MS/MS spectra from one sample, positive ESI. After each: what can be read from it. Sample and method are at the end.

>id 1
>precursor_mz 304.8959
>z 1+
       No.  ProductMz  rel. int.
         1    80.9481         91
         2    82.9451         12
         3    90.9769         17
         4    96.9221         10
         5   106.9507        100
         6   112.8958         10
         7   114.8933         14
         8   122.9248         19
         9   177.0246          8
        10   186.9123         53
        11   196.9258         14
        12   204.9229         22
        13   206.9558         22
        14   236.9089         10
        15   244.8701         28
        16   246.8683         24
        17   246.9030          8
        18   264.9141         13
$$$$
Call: Reads as inorganic or metal-containing ion. Retention 15 s.

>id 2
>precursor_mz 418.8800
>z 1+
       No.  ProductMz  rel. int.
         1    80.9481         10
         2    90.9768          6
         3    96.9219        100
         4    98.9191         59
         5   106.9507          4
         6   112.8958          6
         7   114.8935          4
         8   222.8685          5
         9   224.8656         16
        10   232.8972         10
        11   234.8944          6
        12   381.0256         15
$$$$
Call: Reads as inorganic or metal-containing ion. Retention 15 s.

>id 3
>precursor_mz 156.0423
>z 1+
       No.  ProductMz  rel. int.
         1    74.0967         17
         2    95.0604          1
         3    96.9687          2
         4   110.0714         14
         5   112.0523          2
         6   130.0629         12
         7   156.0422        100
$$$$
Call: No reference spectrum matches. No confident formula. Precursor loses CO2 to 112.0523. Retention 16 s.

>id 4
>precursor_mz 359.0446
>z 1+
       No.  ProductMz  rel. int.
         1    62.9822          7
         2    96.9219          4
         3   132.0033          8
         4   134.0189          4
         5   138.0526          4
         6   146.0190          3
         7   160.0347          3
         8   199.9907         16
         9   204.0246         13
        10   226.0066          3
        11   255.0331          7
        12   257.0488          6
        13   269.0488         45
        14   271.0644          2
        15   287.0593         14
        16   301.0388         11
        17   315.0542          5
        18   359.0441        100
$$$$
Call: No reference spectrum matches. Formula candidates: C15H11N4O5S+ (score 0.57, explains 91%). The first would be C15H10N4O5S as [M+H]+. Under C15H11N4O5S+: fragment formulas: 315.0542 C14H11N4O3S+, 301.0388 C13H9N4O3S+, 287.0593 C13H11N4O2S+, 271.0644 C13H11N4OS+, 269.0488 C13H9N4OS+, 257.0488 C12H9N4OS+, 146.0190 C3H4N3O4+. Precursor loses CO2 to 315.0542. Retention 17 s.

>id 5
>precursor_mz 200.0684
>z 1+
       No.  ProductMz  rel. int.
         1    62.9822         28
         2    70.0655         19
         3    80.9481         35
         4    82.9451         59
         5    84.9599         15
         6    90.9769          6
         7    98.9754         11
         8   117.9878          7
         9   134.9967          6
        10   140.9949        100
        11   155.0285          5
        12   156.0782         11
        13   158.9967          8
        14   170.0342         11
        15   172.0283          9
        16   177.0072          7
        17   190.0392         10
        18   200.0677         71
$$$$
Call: Ion formula C7H15KNO3+; adduct and structure open. This ion alone may not settle the call. Retention 17 s.

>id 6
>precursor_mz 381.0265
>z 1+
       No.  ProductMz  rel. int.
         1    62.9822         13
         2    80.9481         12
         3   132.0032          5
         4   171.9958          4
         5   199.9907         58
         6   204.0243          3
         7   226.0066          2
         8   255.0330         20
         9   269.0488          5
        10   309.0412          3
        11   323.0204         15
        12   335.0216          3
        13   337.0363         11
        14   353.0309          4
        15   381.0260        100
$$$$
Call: Best ion formula, uncertain: C14H10ClF4N2O4+. Retention 17 s.
Peaks:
  m/z 226.0066 C10H6ClFNO2+
  m/z 255.0330 C11H9ClFN2O2+
  m/z 309.0412 C12H10ClF4N2O+ (C2O3 lost)
  m/z 323.0204 C12H8ClF4N2O2+ (C2H2O2 lost)
  m/z 335.0216 C13H8ClF4N2O2+ (CH2O2 lost)
  m/z 337.0363 C13H10ClF4N2O2+ (CO2 lost)
  m/z 353.0309 C13H10ClF4N2O3+ (CO lost)
  m/z 381.0260 C14H10ClF4N2O4+ precursor
Ranked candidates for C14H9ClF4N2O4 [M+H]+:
  flufenpyr, Cc1c(C(F)(F)F)cnn(-c2cc(OCC(=O)O)c(Cl)cc2F)c1=O: 23%
  not listed: 77%

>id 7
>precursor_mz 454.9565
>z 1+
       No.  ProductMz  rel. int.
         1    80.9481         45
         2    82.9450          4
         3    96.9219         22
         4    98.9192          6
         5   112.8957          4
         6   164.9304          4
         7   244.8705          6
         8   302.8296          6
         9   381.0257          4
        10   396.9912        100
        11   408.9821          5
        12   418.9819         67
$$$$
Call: Reads as inorganic or metal-containing ion. Retention 19 s.

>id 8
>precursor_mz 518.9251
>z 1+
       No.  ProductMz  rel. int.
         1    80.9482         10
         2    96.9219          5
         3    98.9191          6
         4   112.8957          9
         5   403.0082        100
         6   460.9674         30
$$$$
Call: Reads as inorganic or metal-containing ion. Retention 19 s.

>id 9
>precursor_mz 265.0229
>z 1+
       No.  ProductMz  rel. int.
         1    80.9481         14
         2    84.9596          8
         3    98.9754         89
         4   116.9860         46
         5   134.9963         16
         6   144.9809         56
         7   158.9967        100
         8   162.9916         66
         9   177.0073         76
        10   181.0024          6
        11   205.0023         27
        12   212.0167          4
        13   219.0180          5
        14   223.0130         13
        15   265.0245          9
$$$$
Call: Reads as calcium adduct ion (CaC7H13O8+). Retention 19 s.

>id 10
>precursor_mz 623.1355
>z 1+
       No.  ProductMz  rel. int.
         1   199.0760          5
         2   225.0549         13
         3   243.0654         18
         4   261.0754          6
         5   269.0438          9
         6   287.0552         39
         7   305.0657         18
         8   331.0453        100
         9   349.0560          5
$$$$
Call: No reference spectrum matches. Formula candidates: C38H23O9+ (score 0.30, explains 86%). Retention 21 s.

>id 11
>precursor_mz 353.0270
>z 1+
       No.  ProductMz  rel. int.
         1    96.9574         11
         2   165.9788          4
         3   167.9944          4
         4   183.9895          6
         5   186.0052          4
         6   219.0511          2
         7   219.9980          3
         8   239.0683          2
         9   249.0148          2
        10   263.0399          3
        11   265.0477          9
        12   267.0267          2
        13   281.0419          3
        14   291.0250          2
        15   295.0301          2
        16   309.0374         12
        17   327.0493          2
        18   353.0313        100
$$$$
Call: Reads as calcium adduct ion (CaC10H14N2O8Na+). Retention 22 s.

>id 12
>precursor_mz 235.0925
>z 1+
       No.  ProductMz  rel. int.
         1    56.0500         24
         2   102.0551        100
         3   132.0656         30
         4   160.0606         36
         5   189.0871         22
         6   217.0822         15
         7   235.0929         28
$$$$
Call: [M+H]+ of C8H14N2O6, probably Ethylenediaminetriacetic acid, O=C(O)CNCCN(CC(=O)O)CC(=O)O. Class: Carboxylic acids and derivatives. Retention 23 s.
Peaks:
  m/z 56.0500 C3H6N+
  m/z 102.0551 C4H8NO2+
  m/z 132.0656 C5H10NO3+
  m/z 160.0606 C6H10NO4+ (C2H5NO2 lost)
  m/z 189.0871 C7H13N2O4+ (CH2O2 lost)
  m/z 217.0822 C8H13N2O5+ (H2O lost)
  m/z 235.0929 C8H15N2O6+ precursor
Ranked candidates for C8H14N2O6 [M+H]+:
  Ethylenediaminetriacetic acid, O=C(O)CNCCN(CC(=O)O)CC(=O)O: 71%
  not listed: 29%

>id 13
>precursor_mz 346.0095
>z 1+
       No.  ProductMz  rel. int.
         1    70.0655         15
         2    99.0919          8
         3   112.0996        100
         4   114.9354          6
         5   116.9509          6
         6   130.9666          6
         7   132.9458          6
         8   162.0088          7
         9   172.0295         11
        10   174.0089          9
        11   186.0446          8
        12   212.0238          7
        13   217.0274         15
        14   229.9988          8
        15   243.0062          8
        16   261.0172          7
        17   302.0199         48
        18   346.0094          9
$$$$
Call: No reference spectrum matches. No confident formula. Precursor loses CO2 to 302.0199. Retention 24 s.

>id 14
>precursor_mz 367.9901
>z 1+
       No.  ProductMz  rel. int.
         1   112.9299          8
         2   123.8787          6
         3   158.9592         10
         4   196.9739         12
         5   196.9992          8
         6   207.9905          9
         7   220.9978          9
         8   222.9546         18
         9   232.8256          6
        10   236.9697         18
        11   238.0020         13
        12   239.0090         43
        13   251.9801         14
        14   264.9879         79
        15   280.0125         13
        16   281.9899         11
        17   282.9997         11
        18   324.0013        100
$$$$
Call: Reads as metal adduct ion. Retention 25 s.

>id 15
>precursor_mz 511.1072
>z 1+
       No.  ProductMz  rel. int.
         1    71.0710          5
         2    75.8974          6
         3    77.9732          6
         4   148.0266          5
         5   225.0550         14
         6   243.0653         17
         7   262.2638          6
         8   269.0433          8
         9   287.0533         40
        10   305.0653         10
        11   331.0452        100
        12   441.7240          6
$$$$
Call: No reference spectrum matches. Formula candidates: C26H23O9S+ (score 0.17, explains 68%). Retention 25 s.

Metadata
Species: Homo sapiens
Mass spectrometer: Q Exactive
Sample: material: blood plasma; treatment: Rox diet; time: day 0 of diet; clinical group: rheumatoid arthritis
Project: Pilot Data - Human Rheumatoid arthritis
